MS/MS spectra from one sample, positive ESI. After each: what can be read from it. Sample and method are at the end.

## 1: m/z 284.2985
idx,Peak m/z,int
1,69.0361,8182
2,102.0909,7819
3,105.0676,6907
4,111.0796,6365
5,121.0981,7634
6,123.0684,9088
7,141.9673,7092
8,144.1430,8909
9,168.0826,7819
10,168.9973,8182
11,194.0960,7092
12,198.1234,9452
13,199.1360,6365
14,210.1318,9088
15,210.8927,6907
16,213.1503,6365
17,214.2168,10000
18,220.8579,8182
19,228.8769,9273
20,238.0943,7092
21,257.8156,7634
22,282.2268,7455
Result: Best ion formula, uncertain: C18H38NO+. A better scan would help confirm this. Some main peaks are unassigned, so the spectrum may be mixed. Retention time: 449 s.

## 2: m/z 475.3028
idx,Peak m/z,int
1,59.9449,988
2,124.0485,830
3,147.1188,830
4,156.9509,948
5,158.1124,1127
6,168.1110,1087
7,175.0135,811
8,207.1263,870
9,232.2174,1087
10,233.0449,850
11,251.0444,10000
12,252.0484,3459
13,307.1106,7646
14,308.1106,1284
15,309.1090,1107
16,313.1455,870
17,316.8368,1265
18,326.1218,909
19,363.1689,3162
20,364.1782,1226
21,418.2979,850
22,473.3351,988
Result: [M+H]+ of C28H43O4P; best candidate, uncertain: bis(2,4-ditert-butylphenyl) hydrogen phosphate, CC(C)(C)c1ccc(OP(=O)(O)Oc2ccc(C(C)(C)C)cc2C(C)(C)C)c(C(C)(C)C)c1. A better scan would help confirm this. Confidence 0.64. Retention time: 449 s.
Annotated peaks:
  m/z 175.0135 C6H8O4P+
  m/z 251.0444 C12H12O4P+
  m/z 307.1106 C16H20O4P+
  m/z 363.1689 C20H28O4P+
Chance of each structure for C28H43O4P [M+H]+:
  0.64 bis(2,4-ditert-butylphenyl) hydrogen phosphate, CC(C)(C)c1ccc(OP(=O)(O)Oc2ccc(C(C)(C)C)cc2C(C)(C)C)c(C(C)(C)C)c1
  0.36 none of these

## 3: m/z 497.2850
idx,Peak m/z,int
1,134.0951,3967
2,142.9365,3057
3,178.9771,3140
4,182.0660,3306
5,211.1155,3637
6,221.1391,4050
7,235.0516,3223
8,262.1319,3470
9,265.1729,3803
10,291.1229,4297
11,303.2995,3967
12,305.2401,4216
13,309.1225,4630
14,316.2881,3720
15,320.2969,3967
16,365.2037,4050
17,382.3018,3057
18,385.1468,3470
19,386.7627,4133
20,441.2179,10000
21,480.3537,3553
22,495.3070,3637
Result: Best ion formula, uncertain: C28H43NaO4P+. This ion alone may not settle the call. Retention time: 450 s.

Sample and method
Acquired on: maXis
Dose: 10 µM
Run type: standard
Extract: methanol
Project: NIH Pharmacologically Active Library
